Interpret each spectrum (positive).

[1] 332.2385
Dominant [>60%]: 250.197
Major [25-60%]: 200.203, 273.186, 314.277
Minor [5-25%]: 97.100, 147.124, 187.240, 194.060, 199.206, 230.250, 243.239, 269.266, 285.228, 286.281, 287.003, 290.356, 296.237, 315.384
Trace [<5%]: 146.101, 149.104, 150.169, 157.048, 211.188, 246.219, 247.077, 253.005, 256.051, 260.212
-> Ion formula probably C24H30N+. This scan alone may not settle the call. Some main peaks are unassigned, so the spectrum may be mixed. It comes off at 4.1 min.

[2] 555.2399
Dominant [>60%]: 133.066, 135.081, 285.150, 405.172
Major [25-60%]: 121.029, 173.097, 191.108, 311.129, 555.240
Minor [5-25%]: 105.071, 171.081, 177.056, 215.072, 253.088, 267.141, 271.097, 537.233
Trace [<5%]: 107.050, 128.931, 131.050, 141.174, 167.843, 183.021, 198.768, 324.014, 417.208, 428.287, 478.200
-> Formula candidates: C34H35O7+, score 0.86. Assuming C34H35O7+: assigned ions: 417.208 C27H29O4+, 405.172 C25H25O5+, 311.129 C19H19O4+, 285.150 C18H21O3+, 271.097 C16H15O4+, 215.072 C13H11O3+, 191.108 C12H15O2+, 177.056 C10H9O3+, 173.097 C12H13O+, 171.081 C12H11O+, 135.081 C9H11O+, 133.066 C9H9O+, 121.029 C7H5O2+, 107.050 C7H7O+, 105.071 C8H9+. It comes off at 4.1 min.

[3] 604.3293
Dominant [>60%]: 135.081 [C9H11O+ (*C(C)(C)c1ccc(O)cc1)]
Major [25-60%]: 209.118 [C12H17O3+ (*C(C)(C)c1ccc(OCC(O)CO)cc1)]
Minor [5-25%]: 325.181 [C21H25O3+], 419.223 [C27H31O4+], 493.260 [C30H37O6+]
Trace [<5%]: 95.086, 107.049, 173.096
-> Likely CC(C)(c1ccc(O)cc1)c1ccc(OCC(O)COc2ccc(C(C)(C)c3ccc(OCC(O)CO)cc3)cc2)cc1 (C36H42O7, [M+NH4]+). Likely class: Benzene and substituted derivatives. Estimated probability 0.75. It comes off at 4.2 min.
Ranked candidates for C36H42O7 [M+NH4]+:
CC(C)(c1ccc(O)cc1)c1ccc(OCC(O)COc2ccc(C(C)(C)c3ccc(OCC(O)CO)cc3)cc2)cc1 (0.75)
CC(C)(c1ccc(OCC(O)CO)cc1)c1ccc(Oc2ccc(C(C)(C)c3ccc(OCC(O)CO)cc3)cc2)cc1 (0.04)
other (0.21)

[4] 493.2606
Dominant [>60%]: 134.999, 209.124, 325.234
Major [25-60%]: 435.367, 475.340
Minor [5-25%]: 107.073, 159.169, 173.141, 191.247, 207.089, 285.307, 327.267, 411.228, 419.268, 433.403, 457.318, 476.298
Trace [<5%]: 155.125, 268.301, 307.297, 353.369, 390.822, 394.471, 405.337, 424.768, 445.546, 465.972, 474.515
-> The ion is C30H37O6+. This scan alone may not settle the call. Some main peaks are unassigned, so the spectrum may be mixed. It comes off at 4.3 min.

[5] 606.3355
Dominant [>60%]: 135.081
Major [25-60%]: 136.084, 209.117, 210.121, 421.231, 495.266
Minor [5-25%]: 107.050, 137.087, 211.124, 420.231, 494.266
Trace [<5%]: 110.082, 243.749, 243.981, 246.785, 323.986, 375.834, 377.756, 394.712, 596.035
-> Ion formula probably C36H46NO7+. What was isolated is the M+2 isotope of that ion. It comes off at 4.3 min.

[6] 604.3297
Dominant [>60%]: 135.081 [C9H11O+ (*C(C)(C)c1ccc(O)cc1)]
Major [25-60%]: 209.118 [C12H17O3+ (*C(C)(C)c1ccc(OCC(O)CO)cc1)]
Minor [5-25%]: 325.181 [C21H25O3+], 419.223 [C27H31O4+], 493.261 [C30H37O6+]
Trace [<5%]: 107.050, 173.097, 267.139
-> Likely CC(C)(c1ccc(O)cc1)c1ccc(OCC(O)COc2ccc(C(C)(C)c3ccc(OCC(O)CO)cc3)cc2)cc1 (C36H42O7, [M+NH4]+). Likely class: Benzene and substituted derivatives. Estimated probability 0.75. It comes off at 4.3 min.
Ranked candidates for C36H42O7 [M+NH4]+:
CC(C)(c1ccc(O)cc1)c1ccc(OCC(O)COc2ccc(C(C)(C)c3ccc(OCC(O)CO)cc3)cc2)cc1 (0.75)
CC(C)(c1ccc(OCC(O)CO)cc1)c1ccc(Oc2ccc(C(C)(C)c3ccc(OCC(O)CO)cc3)cc2)cc1 (0.04)
other (0.21)

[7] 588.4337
Dominant [>60%]: 133.086 [C6H13O3+]
Major [25-60%]: 177.113 [C8H17O4+]
Minor [5-25%]: 113.133 [C8H17+], 117.091 [C6H13O2+], 131.071 [C6H11O3+], 157.158 [C10H21O+], 201.186 [C12H25O2+], 221.140, 245.213
Trace [<5%]: 97.091, 111.117, 117.854, 135.102, 139.858, 151.932, 162.025, 175.098, 212.949, 221.040, 255.321, 257.878, 307.325, 376.004, 422.672, 530.989, 581.890
-> [M+NH4]+ of C28H58O11; best candidate, uncertain: CCCCCCCCOCCOCCOCCOCCOCCOCCOCCOCCOCCOCCO. Likely class: Organooxygen compounds. Estimated probability 0.60. It comes off at 4.4 min.
Ranked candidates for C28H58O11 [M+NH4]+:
CCCCCCCCOCCOCCOCCOCCOCCOCCOCCOCCOCCOCCO (0.60)
CCCCC(CC)COCCOCCOCCOCCOCCOCCOCCOCCOCCOCCO (0.05)
other (0.35)

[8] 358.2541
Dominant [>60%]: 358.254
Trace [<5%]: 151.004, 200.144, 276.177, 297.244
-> Ion C26H32N+, likely [M+H]+ of C26H31N; structure open. It comes off at 4.4 min.

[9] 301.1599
Dominant [>60%]: 301.161 [precursor]
Minor [5-25%]: 223.113 [C16H15O+ loss of C6H6]
Trace [<5%]: 105.070 [C8H9+], 195.082 [C14H11O+], 198.134, 240.234, 240.253
-> Ion formula probably C22H21O+. Estimated probability 0.60. It comes off at 4.5 min.

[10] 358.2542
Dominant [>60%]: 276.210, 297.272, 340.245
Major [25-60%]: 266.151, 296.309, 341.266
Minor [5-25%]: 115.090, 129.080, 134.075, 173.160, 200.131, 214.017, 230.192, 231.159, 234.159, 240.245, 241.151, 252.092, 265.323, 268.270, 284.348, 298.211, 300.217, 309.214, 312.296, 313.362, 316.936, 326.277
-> Ion formula probably C26H32N+. This scan alone may not settle the call. Some main peaks are unassigned, so the spectrum may be mixed. It comes off at 4.6 min.

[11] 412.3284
Dominant [>60%]: 133.086 [C6H13O3+]
Major [25-60%]: 177.113 [C8H17O4+]
Minor [5-25%]: 113.133 [C8H17+], 117.091 [C6H13O2+], 157.159 [C10H21O+], 201.185 [C12H25O2+], 239.149 [C10H23O6+], 283.177 [C12H27O7+], 395.302 [C20H43O7+ loss of NH3]
Trace [<5%]: 124.996, 161.118, 195.123 [C8H19O5+], 199.936, 245.211, 277.179, 285.728, 307.248, 323.990, 351.272, 395.160
-> [M+NH4]+ of C20H42O7; best candidate, uncertain: CCCCCCCCOCCOCCOCCOCCOCCOCCO. Likely class: Organooxygen compounds. Estimated probability 0.54. It comes off at 4.7 min.
Ranked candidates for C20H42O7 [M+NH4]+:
CCCCCCCCOCCOCCOCCOCCOCCOCCO (0.54)
other (0.46)

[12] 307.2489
Dominant [>60%]: 133.086 [C6H13O3+ (*CCOCCOCCO)]
Major [25-60%]: 195.124 [C8H19O5+ (*OCCOCCOCCOCCO)]
Minor [5-25%]: 107.071 [C4H11O3+ (*OCCOCCO)], 113.133 [C8H17+ (*CCCCCCCC)], 151.097 [C6H15O4+ (*OCCOCCOCCO)], 177.113 [C8H17O4+ (*CCOCCOCCOCCO)], 201.186 [C12H25O2+ (*CCOCCOCCCCCCCC)], 307.251 [precursor]
Trace [<5%]: 111.117, 117.091, 135.102, 157.159 [C10H21O+ (*CCOCCCCCCCC)], 263.223, 269.260, 289.215
-> Likely CCCCCCCCOCCOCCOCCOCCO (C16H34O5, [M+H]+). Likely class: Organooxygen compounds. Estimated probability 0.82. It comes off at 4.9 min.
Ranked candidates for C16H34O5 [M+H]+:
CCCCCCCCOCCOCCOCCOCCO (0.82)
other (0.18)

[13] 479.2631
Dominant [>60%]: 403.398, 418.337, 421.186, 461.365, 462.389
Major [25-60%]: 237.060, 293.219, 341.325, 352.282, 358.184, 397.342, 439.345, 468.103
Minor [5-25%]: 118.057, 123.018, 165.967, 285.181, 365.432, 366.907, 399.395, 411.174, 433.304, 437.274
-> The ion is C24H40NaO8+. Another ion of the same compound would help confirm this. Some main peaks are unassigned, so the spectrum may be mixed. It comes off at 4.9 min.

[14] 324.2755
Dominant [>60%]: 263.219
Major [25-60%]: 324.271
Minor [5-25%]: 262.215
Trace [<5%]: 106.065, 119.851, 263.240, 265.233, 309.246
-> Ion formula probably C16H38NO5+. Another ion of the same compound would help confirm this. Some main peaks are unassigned, so the spectrum may be mixed. It comes off at 5.0 min.

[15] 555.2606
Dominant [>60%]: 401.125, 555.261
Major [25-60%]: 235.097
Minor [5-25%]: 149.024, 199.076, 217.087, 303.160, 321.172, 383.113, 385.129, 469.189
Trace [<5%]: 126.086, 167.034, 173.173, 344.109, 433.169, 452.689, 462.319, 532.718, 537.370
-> Formula candidates: C31H39O9+, score 0.89. Assuming C31H39O9+: fragments: 469.189 C26H29O8+, 401.125 C21H21O8+, 385.129 C21H21O7+, 321.172 C18H25O5+, 303.160 C18H23O4+, 235.097 C13H15O4+, 217.087 C13H13O3+, 199.076 C13H11O2+, 149.024 C8H5O3+. It comes off at 5.0 min.

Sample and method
Organism: Homo sapiens
Instrument: LTQ Orbitrap Velos
Study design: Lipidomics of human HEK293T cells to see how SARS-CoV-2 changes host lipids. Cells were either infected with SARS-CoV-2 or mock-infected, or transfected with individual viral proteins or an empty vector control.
Time: 48 h
Material: cells
Treatment: viral protein NSP5 C145A mutant plasmid
Strain: HEK293T
Project: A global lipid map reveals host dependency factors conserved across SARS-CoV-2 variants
